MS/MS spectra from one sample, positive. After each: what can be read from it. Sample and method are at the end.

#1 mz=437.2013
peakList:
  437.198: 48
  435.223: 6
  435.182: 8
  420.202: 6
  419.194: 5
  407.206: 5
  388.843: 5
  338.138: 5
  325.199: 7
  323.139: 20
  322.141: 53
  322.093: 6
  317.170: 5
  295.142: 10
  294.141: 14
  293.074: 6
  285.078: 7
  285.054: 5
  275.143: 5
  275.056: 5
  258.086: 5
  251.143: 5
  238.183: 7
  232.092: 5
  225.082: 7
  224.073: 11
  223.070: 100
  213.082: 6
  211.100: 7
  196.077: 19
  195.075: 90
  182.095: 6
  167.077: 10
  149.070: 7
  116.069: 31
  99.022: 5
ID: Best ion formula, uncertain: C20H29N4O7+. tR 2.3 min.
Peaks:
  437.198 = precursor
  323.139 = C19H19N2O3+
  295.142 = C18H19N2O2+
  294.141 = C14H20N3O4+
  293.074 = C13H13N2O6+
  285.078 = C10H13N4O6+
  258.086 = C13H12N3O3+
  251.143 = C18H19O+
  225.082 = C5H13N4O6+
  223.070 = C10H11N2O4+
  211.100 = C5H15N4O5+
  195.075 = C9H11N2O3+
  182.095 = C13H12N+
  149.070 = C8H9N2O+
  116.069 = C5H10NO2+

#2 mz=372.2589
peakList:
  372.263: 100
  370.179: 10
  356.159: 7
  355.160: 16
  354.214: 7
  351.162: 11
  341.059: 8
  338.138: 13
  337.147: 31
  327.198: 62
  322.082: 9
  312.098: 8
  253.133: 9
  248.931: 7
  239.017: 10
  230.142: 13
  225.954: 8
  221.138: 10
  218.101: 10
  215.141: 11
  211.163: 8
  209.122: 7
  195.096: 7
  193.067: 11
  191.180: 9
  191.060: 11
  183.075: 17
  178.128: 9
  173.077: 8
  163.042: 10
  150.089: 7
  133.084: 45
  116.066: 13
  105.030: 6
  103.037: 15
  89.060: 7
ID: Mass differences fit C2H7N to 327.198. By mass alone: 103.037 C4H7O3+, 89.060 C4H9O2+. No formula scored well. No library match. tR 2.3 min.

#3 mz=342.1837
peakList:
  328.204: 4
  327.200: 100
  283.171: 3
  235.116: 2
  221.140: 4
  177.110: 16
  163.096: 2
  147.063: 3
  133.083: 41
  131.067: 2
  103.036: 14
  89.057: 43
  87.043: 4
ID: Reads as magnesium adduct ion (MgC18H28N3S+). tR 2.4 min.

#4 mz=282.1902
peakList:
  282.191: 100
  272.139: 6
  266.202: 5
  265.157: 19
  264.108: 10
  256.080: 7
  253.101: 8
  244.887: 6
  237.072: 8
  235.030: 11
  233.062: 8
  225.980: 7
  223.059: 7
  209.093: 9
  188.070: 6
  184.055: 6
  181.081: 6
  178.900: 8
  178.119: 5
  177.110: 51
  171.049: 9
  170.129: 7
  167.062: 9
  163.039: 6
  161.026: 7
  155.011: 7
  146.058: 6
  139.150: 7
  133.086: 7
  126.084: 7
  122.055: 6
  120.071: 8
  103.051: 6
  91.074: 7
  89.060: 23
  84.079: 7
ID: Ion C12H28NO6+, likely [M+NH4]+ of C12H24O6; structure open. tR 2.4 min.

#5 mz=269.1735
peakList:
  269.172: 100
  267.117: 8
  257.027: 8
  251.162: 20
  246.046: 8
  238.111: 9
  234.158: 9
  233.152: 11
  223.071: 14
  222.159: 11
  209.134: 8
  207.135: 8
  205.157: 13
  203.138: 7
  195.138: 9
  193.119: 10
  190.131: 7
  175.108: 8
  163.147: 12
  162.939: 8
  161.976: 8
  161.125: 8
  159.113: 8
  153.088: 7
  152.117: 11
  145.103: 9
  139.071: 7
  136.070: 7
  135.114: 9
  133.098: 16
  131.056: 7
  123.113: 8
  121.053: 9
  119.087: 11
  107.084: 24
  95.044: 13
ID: The ion is C15H25O4+. tR 2.4 min.

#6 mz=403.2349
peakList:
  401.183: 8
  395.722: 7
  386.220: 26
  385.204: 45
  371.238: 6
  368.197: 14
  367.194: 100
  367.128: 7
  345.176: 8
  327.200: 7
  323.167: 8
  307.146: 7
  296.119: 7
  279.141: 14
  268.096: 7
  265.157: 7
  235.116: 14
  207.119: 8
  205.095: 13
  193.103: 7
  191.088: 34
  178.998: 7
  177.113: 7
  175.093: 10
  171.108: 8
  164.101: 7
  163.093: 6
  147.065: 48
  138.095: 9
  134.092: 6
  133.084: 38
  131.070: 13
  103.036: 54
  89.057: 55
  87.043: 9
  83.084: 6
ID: Likely metal adduct ion. tR 2.5 min.

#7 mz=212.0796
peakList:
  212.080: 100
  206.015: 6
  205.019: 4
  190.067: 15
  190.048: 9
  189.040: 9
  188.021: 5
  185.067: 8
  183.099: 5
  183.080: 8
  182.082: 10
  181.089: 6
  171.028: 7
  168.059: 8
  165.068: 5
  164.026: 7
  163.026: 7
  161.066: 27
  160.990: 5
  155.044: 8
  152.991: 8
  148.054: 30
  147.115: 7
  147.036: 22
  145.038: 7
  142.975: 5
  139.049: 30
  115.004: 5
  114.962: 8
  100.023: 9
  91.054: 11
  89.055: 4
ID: Mass differences fit HCN to 185.067. By mass alone: 91.054 C7H7+. Often a marker: 91.054 (benzyl or tropylium); isomers are possible. No formula scored well. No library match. tR 2.5 min.

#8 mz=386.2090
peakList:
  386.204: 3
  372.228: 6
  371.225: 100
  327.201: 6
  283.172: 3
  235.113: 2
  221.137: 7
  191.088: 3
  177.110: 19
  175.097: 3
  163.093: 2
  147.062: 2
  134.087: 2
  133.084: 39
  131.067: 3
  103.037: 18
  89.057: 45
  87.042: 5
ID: Reads as magnesium adduct ion (MgC13H34N2O9+). tR 2.5 min.

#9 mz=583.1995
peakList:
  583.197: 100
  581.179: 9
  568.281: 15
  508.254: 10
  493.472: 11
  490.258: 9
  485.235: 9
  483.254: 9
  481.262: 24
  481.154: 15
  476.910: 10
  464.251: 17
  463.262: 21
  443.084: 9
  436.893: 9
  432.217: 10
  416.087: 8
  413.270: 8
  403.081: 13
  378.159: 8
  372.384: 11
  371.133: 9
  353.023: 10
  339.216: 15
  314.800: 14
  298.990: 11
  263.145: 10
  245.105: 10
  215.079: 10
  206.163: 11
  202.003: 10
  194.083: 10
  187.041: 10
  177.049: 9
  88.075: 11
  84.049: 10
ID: Best ion formula, uncertain: C26H32N4NaO10+. Another ion of the same compound would help confirm this. tR 2.5 min.

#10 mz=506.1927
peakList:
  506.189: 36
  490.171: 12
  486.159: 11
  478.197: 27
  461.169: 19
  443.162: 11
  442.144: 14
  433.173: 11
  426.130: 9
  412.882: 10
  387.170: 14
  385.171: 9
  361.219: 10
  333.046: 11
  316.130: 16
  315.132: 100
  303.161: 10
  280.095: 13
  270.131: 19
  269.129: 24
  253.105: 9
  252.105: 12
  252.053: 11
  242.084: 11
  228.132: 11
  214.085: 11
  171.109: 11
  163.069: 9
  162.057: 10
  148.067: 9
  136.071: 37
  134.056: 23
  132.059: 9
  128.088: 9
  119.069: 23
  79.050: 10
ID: Ion C27H28N3O7+, likely [M+H]+ of C27H27N3O7; structure open. Class: Carboxylic acids and derivatives. This scan alone may not settle the call. tR 2.5 min.
Chance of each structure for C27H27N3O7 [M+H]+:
  NC1Cc2ccc(O)c(c2)Oc2ccc(cc2)CC(C(=O)O)NC(=O)C(Cc2ccc(O)cc2)NC1=O (in silico), p=10%
  NC1Cc2ccc(cc2)Oc2cc(ccc2O)CC(C(=O)O)NC(=O)C(Cc2ccc(O)cc2)NC1=O (in silico), p=3%
  not listed, p=87%
Peaks:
  506.189 = precursor
  478.197 = C26H28N3O6+ loss of CO
  461.169 = C26H25N2O6+ loss of CH3NO
  433.173 = C25H25N2O5+ loss of C2H3NO2
  426.130 = C26H20NO5+ loss of CH8N2O2
  387.170 = C24H23N2O3+
  385.171 = C21H25N2O5+
  316.130 = C21H18NO2+
  280.095 = C17H14NO3+
  270.131 = C13H20NO5+
  253.105 = C13H17O5+
  252.105 = C9H18NO7+
  228.132 = C10H18N3O3+
  214.085 = C13H12NO2+
  163.069 = C5H11N2O4+
  136.071 = C3H10N3O3+
  119.069 = C5H11O3+

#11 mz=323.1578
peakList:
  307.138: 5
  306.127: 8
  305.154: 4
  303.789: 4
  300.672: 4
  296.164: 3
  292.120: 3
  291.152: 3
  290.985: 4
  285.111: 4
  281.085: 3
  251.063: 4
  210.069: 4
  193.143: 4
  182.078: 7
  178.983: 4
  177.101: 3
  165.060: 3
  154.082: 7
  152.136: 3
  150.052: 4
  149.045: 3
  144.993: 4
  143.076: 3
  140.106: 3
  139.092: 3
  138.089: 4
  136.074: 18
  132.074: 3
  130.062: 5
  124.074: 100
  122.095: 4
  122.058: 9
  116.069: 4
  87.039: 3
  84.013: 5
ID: Best ion formula, uncertain: C16H23N2O5+. This scan alone may not settle the call. tR 2.5 min.
Peaks:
  251.063 = C11H11N2O5+ loss of C5H12
  182.078 = C9H12NO3+
  138.089 = C8H12NO+
  136.074 = C8H10NO+
  130.062 = C9H8N+
  124.074 = C7H10NO+
  122.058 = C7H8NO+

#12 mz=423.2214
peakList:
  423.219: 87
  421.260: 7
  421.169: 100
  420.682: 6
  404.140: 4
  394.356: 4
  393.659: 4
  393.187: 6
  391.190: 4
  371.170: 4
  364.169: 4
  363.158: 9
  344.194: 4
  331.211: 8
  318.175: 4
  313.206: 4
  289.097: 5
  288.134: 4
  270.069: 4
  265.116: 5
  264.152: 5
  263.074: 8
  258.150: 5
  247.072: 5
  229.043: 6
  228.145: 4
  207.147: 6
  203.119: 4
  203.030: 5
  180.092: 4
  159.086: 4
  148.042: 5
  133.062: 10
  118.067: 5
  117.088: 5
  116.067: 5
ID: Best ion formula, uncertain: C26H32ClN2O+. This scan alone may not settle the call. tR 2.6 min.

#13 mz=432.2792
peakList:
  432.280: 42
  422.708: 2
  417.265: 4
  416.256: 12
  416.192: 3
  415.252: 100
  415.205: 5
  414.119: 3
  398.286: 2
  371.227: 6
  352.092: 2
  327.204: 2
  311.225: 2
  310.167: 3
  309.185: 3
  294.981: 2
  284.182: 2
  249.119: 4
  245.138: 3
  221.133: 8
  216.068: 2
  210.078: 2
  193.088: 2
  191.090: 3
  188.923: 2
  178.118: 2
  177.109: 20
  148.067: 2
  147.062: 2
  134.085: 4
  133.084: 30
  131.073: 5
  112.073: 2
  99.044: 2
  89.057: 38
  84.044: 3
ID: Likely Nonaethylene glycol, OCCOCCOCCOCCOCCOCCOCCOCCOCCO (C18H38O10, [M+NH4]+). Class: Organooxygen compounds. tR 2.6 min.
Chance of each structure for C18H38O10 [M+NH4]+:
  Nonaethylene glycol, OCCOCCOCCOCCOCCOCCOCCOCCOCCO, p=84%
  not listed, p=16%
Peaks:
  432.280 = precursor
  415.252 = C18H39O10+ loss of NH3
  371.227 = C16H35O9+ (piece *OCCOCCOCCOCCOCCOCCOCCOCCO)
  177.109 = C8H17O4+ (piece *CCOCCOCCOCCO)
  133.084 = C6H13O3+ (piece *CCOCCOCCO)

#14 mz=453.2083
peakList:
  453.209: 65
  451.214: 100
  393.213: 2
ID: The ion is C18H38KO10+. Another ion of the same compound would help confirm this. Much of the strong signal is not assigned to this ion. tR 2.6 min.

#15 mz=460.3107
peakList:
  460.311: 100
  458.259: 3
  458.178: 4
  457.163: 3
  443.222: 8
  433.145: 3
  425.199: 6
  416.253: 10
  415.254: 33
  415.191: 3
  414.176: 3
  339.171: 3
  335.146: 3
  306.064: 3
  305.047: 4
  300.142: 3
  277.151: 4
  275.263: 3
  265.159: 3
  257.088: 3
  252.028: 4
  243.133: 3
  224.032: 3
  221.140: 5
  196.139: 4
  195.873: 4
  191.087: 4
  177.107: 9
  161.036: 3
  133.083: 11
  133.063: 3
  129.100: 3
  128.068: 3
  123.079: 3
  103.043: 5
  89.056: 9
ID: Best ion formula, uncertain: C20H46NO10+. This scan alone may not settle the call. tR 2.6 min.

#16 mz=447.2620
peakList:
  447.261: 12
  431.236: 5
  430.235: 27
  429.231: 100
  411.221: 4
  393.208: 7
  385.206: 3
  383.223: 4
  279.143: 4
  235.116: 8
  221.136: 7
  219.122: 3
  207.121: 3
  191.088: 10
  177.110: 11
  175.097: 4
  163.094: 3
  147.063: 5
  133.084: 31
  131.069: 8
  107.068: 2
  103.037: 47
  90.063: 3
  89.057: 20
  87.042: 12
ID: By mass alone: 103.037 C4H7O3+, 89.057 C4H9O2+, 87.042 C4H7O2+. Often a marker: 89.057 (polyethylene glycol unit); isomers are possible. No formula scored well. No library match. tR 2.6 min.

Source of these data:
Organism or sample type: Homo sapiens
Acquired on: maXis
Study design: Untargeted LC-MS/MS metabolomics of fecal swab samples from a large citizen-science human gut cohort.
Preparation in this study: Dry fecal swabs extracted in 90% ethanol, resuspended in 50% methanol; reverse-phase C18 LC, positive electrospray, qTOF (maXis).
Clinical group: unhealthy (not otherwise specified)
Material: feces
Extract: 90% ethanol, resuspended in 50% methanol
Data set: AmericanGut3K dataset
MassIVE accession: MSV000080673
